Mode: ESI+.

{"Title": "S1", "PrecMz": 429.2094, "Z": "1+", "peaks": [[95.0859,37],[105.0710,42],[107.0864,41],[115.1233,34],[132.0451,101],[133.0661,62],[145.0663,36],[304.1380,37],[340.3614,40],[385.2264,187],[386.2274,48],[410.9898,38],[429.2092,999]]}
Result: The ion is C19H34NaO9+. This ion alone may not settle the call. Retention 4.1 min.

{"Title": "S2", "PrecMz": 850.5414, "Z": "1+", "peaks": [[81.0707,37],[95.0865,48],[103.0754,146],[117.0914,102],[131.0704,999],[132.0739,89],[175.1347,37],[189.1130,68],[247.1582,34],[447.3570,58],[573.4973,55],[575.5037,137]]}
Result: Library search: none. No formula scored well. Low-mass fragments fit 131.0704 C6H11O3+, 117.0914 C6H13O2+, 103.0754 C5H11O2+. Retention 4.0 min.

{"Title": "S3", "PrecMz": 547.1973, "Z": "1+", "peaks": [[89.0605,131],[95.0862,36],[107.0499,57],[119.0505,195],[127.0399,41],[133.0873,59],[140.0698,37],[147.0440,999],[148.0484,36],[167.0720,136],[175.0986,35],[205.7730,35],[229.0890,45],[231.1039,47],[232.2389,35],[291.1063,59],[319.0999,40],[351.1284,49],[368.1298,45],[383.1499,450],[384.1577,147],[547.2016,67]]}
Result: Likely formula C31H30O9 ([M+H]+, ion C31H31O9+). Retention 3.5 min.
Fragment ions: 107.0499 C7H7O+; 127.0399 C6H7O3+; 147.0440 C9H7O2+; 291.1063 C12H19O8+; 383.1499 C22H23O6+; 384.1577 C22H24O6+•; 547.2016 C31H31O9+ (precursor)

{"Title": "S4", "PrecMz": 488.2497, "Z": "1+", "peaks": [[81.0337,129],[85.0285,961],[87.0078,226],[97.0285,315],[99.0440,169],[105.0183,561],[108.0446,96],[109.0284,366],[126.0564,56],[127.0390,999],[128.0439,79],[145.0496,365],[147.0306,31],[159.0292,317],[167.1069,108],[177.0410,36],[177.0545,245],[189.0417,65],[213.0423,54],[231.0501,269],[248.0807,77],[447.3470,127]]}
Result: Likely formula C23H34O10 ([M+NH4]+, ion C23H38NO10+). Retention 3.9 min.
Candidates for C23H34O10 [M+NH4]+, with the chance of each: CC(C)(C)c1cc(OC2OC(COC(=O)CC(=O)O)C(O)C(O)C2O)cc(C(C)(C)C)c1O (in silico), p=10%; none of these, p=90%
Fragment ions: 81.0337 C5H5O+; 85.0285 C4H5O2+; 87.0078 C3H3O3+; 97.0285 C5H5O2+; 99.0440 C5H7O2+; 105.0183 C3H5O4+; 109.0284 C6H5O2+; 127.0390 C6H7O3+; 145.0496 C6H9O4+; 159.0292 C6H7O5+; 167.1069 C10H15O2+; 177.0545 C10H9O3+; 231.0501 C9H11O7+

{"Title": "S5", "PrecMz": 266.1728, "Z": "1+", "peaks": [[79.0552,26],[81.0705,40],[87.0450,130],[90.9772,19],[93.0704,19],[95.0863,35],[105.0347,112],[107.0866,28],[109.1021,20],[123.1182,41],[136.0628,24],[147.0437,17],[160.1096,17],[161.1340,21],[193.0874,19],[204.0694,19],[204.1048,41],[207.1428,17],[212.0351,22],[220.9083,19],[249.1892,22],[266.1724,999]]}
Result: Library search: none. No formula scored well. Low-mass fragments fit 95.0863 C7H11+, 81.0705 C6H9+. Retention 3.7 min.

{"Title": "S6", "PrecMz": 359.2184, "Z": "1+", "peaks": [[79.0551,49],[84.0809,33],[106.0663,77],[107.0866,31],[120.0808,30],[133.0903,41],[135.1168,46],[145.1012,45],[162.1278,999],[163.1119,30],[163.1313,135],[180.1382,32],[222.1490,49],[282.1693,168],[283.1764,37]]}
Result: Ion formula probably C20H32NaO4+. This ion alone may not settle the call. Some main peaks are unassigned, so the spectrum may be mixed. Retention 4.2 min.

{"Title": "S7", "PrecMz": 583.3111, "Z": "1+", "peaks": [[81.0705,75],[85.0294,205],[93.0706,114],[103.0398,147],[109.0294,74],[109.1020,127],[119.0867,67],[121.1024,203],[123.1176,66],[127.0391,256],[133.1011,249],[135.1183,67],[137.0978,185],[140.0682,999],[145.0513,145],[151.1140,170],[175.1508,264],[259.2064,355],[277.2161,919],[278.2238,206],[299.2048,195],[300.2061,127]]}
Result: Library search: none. No formula scored well. Losses from the precursor: C12H20O10 to 259.2064. Low-mass fragments fit 133.1011 C10H13+, 127.0391 C6H7O3+, 123.1176 C9H15+, 109.1020 C8H13+, 103.0398 C4H7O3+, 93.0706 C7H9+, 81.0705 C6H9+. Retention 3.9 min.

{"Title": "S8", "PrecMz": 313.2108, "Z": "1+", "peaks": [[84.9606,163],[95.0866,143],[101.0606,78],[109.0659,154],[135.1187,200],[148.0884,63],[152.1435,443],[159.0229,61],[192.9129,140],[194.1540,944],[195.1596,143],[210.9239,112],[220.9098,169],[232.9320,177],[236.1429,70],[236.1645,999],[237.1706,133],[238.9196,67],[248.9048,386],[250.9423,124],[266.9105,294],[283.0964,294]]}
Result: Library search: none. No formula scored well. Low-mass fragments fit 152.1435 C10H18N+. Retention 4.1 min.

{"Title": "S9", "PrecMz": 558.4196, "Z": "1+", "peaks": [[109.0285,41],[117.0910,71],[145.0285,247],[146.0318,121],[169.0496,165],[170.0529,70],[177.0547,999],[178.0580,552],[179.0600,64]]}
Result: [M+NH4]+ of C27H56O10; best candidate, uncertain: PPG (9), CC(O)COC(C)COC(C)COC(C)COC(C)COC(C)COC(C)COC(C)COC(C)CO. Retention 4.2 min.
Candidates for C27H56O10 [M+NH4]+, with the chance of each: PPG (9), CC(O)COC(C)COC(C)COC(C)COC(C)COC(C)COC(C)COC(C)COC(C)CO, p=53%; none of these, p=47%
Fragment ions: 109.0285 C6H5O2+; 117.0910 C6H13O2+; 145.0285 C9H5O2+; 169.0496 C8H9O4+; 177.0547 C10H9O3+

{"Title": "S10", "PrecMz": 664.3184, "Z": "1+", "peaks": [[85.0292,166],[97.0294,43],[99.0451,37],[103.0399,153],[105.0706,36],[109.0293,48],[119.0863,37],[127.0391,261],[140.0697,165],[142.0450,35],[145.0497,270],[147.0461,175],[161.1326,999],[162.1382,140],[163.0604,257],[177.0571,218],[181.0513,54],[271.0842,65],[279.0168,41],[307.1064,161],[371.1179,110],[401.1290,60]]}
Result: Ion formula probably C30H50NO15+. Retention 3.5 min.
Fragment ions: 85.0292 C4H5O2+; 97.0294 C5H5O2+; 103.0399 C4H7O3+; 109.0293 C6H5O2+; 127.0391 C6H7O3+; 145.0497 C6H9O4+; 161.1326 C12H17+; 163.0604 C6H11O5+; 177.0571 C13H7N+•; 307.1064 C15H17NO6+•; 371.1179 C13H23O12+; 401.1290 C14H25O13+

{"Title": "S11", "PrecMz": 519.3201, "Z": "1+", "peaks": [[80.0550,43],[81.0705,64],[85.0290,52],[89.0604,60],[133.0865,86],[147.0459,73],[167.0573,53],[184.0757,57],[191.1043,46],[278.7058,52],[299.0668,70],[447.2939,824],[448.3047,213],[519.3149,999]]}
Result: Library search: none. No formula scored well. Low-mass fragments fit 133.0865 C6H13O3+, 89.0604 C4H9O2+, 85.0290 C4H5O2+, 81.0705 C6H9+. Retention 3.9 min.

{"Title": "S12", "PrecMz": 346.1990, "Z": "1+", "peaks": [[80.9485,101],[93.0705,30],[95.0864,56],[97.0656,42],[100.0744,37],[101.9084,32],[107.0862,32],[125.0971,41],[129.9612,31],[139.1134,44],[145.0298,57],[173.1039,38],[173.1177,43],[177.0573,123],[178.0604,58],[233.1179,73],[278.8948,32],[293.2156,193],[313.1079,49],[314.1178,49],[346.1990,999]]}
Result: The ion is C18H29NNaO4+. This ion alone may not settle the call. Retention 4.1 min.

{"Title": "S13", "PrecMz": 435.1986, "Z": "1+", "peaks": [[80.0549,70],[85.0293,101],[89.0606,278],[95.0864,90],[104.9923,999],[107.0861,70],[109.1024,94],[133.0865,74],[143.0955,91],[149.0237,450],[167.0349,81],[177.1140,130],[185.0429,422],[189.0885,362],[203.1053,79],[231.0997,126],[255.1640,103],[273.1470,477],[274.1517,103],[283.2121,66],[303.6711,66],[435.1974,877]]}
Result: Ion formula probably C21H32NaO8+. Retention 3.5 min.
Fragment ions: 85.0293 C4H5O2+; 89.0606 C4H9O2+; 95.0864 C7H11+; 107.0861 C8H11+; 133.0865 C6H13O3+; 149.0237 C8H5O3+; 167.0349 C8H7O4+; 185.0429 C6H10NaO5+; 189.0885 C10H14NaO2+; 203.1053 C11H16NaO2+; 231.0997 C12H16NaO3+; 273.1470 C15H22NaO3+; 435.1974 C21H32NaO8+ (precursor)

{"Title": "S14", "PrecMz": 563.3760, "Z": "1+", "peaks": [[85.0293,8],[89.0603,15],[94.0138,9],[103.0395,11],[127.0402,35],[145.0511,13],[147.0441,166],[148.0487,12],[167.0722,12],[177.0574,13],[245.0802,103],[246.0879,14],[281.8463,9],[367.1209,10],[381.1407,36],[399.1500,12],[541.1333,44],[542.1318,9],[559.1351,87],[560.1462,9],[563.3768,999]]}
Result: Ion formula probably C27H56NaO10+. This ion alone may not settle the call. Retention 4.1 min.

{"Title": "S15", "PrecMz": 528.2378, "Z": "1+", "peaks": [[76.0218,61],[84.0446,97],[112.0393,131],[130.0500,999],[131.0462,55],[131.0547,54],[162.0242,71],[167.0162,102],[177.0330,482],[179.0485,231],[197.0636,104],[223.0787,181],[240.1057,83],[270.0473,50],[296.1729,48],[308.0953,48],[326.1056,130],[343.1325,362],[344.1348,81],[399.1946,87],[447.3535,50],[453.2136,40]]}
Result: [M+H]+ of C24H37N3O8S; a weak lead is CC(C)(C)c1cc(C(C)(C)C)c(SCC(NC(=O)CCC(N)C(=O)O)C(=O)NCC(=O)O)c(O)c1O or something close to it. Likely class: Carboxylic acids and derivatives. Retention 4.0 min.
Fragment ions: 76.0218 C2H6NS+; 84.0446 C4H6NO+; 112.0393 C5H6NO2+; 130.0500 C5H8NO3+; 167.0162 C8H7O2S+; 197.0636 C10H13O2S+; 223.0787 C12H15O2S+; 240.1057 C12H18NO2S+; 308.0953 C15H18NO4S+; 326.1056 C15H20NO5S+; 343.1325 C15H23N2O5S+; 399.1946 C19H31N2O5S+

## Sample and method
Organism or sample type: Zea mays
Mass spectrometer: Q-Exactive
Preparation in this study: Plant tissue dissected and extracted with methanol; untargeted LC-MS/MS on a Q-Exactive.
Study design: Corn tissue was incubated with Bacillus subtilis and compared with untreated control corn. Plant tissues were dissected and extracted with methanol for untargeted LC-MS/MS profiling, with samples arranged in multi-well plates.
Material: corn plant tissue
Extract: methanol
Treatment: untreated control
Title: Corn-Bacillus Interaction V
